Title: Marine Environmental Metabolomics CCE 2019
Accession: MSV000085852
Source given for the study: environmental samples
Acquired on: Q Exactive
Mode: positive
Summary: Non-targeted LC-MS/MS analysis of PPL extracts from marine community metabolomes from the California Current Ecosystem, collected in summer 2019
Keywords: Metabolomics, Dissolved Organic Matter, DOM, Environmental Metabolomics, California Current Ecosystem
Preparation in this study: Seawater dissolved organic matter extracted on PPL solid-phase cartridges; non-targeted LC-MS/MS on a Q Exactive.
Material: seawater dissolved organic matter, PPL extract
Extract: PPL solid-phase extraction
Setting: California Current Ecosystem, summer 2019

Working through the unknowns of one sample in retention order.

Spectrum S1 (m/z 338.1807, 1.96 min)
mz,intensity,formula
84.0450,15,C4H6NO+
87.0446,32,C4H7O2+
94.0657,12,C6H8N+
98.0606,29,C5H8NO+
101.0601,11,C5H9O2+
111.0446,18,C6H7O2+
116.0708,10,C5H10NO2+
124.0761,10,C7H10NO+
130.0865,78,C6H12NO2+
144.1022,13,C7H14NO2+
160.0968,20,C7H14NO3+
172.0971,10,C8H14NO3+
195.0656,10,
288.1444,27,C13H22NO6+ (CH6O2 lost)
292.1216,11,
293.1115,10,
293.1487,10,
306.1546,100,
320.1168,28,
320.1592,10,
321.1076,31,
321.1433,16,
-> C14H28NO8+; most likely C14H27NO8 as [M+H]+. No structure assigned. Likely class: Organooxygen compounds. Confidence 0.94.

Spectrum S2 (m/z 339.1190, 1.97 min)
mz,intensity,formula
126.0555,19,C6H8NO2+
173.0967,16,C12H13O+
232.0984,12,C13H14NO3+
247.1087,14,C13H15N2O3+ (C2H4O4 lost)
275.1003,16,C11H17NO7+•
276.0893,14,
277.1170,13,
279.0984,14,C13H15N2O5+ (C2H4O2 lost)
279.1342,14,
293.1123,31,
294.1383,12,
303.0946,21,
303.1327,15,
304.0825,12,C15H14NO6+ (H2O + NH3 lost)
304.1205,12,
307.1289,13,
307.1600,24,
321.1079,79,
321.1447,44,
322.0930,20,C15H16NO7+ (NH3 lost)
322.1364,36,
339.1187,100,precursor
-> Tentative composition C15H19N2O7+. Confidence 0.65.

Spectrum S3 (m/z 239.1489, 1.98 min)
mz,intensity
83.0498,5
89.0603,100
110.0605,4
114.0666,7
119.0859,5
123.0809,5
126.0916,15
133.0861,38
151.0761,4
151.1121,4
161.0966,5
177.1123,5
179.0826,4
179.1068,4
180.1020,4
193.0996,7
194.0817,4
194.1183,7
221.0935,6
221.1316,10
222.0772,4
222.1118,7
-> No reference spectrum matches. No confident formula. Fragments with one fitting formula: 126.0916 C7H12NO+, 114.0666 C4H8N3O+, 89.0603 C4H9O2+. Possible markers: 89.0603 (polyethylene glycol unit).

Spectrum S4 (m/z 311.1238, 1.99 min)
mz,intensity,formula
124.0759,9,C7H10NO+
136.0759,16,C8H10NO+
138.0550,8,C7H8NO2+
159.0809,8,C11H11O+
176.1061,10,
190.0864,8,C11H12NO2+
201.0918,8,C13H13O2+
222.1128,9,C12H16NO3+ (C2H3NO3 lost)
247.1065,8,
248.0912,12,
250.1062,11,
265.1183,21,C13H17N2O4+ (CH2O2 lost)
266.1020,13,
275.1010,10,
275.1367,8,
276.0848,10,
279.0985,9,C13H15N2O5+ (CH4O lost)
293.1133,48,C14H17N2O5+ (H2O lost)
293.1491,20,
294.0982,22,C14H16NO6+ (NH3 lost)
294.1375,11,
311.1244,100,precursor
-> C14H19N2O6+; most likely C14H18N2O6 as [M+H]+. No structure assigned. Confidence 0.84.

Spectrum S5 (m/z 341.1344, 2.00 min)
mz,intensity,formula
110.0605,12,C6H8NO+
124.0760,16,C7H10NO+
147.0805,13,C10H11O+
159.0805,12,C11H11O+
163.0755,11,C10H11O2+
175.0760,11,C11H11O2+
189.0911,16,C12H13O2+
190.0864,12,C11H12NO2+
217.0864,12,C13H13O3+
263.1028,14,C13H15N2O4+ (C2H6O3 lost)
277.1161,25,
278.1038,21,C14H16NO5+ (CH5NO2 lost)
281.1136,15,C13H17N2O5+ (C2H4O2 lost)
295.1295,22,C14H19N2O5+ (CH2O2 lost)
296.1145,15,C14H18NO6+ (CH3NO lost)
296.1533,12,
305.1117,28,
306.0985,23,C15H16NO6+ (H2O + NH3 lost)
323.1230,59,
323.1610,13,
324.1098,49,C15H18NO7+ (NH3 lost)
341.1352,100,precursor
-> Tentative composition C15H21N2O7+. Confidence 0.84.

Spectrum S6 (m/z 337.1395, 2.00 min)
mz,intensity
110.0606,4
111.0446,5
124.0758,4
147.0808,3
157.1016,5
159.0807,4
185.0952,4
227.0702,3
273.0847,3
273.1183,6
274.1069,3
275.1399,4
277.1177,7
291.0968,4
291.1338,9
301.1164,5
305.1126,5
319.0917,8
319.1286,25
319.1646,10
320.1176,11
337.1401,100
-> Tentative composition C16H21N2O6+. This scan alone may not settle the call.

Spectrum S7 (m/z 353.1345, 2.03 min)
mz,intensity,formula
109.0651,9,C7H9O+
112.0760,10,C6H10NO+
118.0869,9,C5H12NO2+
124.0760,9,C7H10NO+
147.0808,8,C10H11O+
175.0758,9,C11H11O2+
189.0914,9,C12H13O2+
275.1000,9,C11H17NO7+•
276.1088,9,C11H18NO7+ (C5H3N lost)
289.1157,18,C12H19NO7+•
290.1046,9,C15H16NO5+ (CH5NO2 lost)
291.1346,11,C15H19N2O4+ (CH2O3 lost)
293.1141,12,C14H17N2O5+ (C2H4O2 lost)
307.1279,23,
317.1111,16,
318.0998,11,C16H16NO6+ (H2O + NH3 lost)
321.1081,11,C15H17N2O6+ (CH4O lost)
335.0849,11,
335.1240,70,C16H19N2O6+ (H2O lost)
335.1604,14,
336.1057,26,
353.1348,100,precursor
-> Tentative composition C16H21N2O7+. Confidence 0.60.

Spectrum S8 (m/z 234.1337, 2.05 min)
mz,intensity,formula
83.0498,100,C5H7O+
84.0451,16,C4H6NO+
97.0653,34,C6H9O+
98.0605,25,C5H8NO+
99.0447,32,C5H7O2+
100.0761,15,C5H10NO+
110.0605,40,C6H8NO+
111.0445,77,C6H7O2+
113.0604,18,C6H9O2+
124.0761,20,C7H10NO+
125.0601,51,C7H9O2+
128.0708,91,C6H10NO2+
140.0708,22,C7H10NO2+ (C3H10O3 lost)
142.0865,38,C7H12NO2+ (C3H8O3 lost)
143.0705,23,C7H11O3+ (C3H9NO2 lost)
152.0708,21,C8H10NO2+ (C2H10O3 lost)
166.0865,23,C9H12NO2+ (CH8O3 lost)
170.0815,42,C8H12NO3+ (C2H8O2 lost)
184.0969,58,C9H14NO3+ (CH6O2 lost)
188.1071,56,
202.1075,46,C9H16NO4+ (CH4O lost)
216.1027,18,
-> Tentatively N-(4-hydroxy-2,5-dimethoxy-6-methyloxan-3-yl)acetamide, COC1OC(C)C(OC)C(O)C1NC(C)=O or a related isomer (C10H19NO5, [M+H]+). Likely class: Organooxygen compounds. Confidence 0.51.
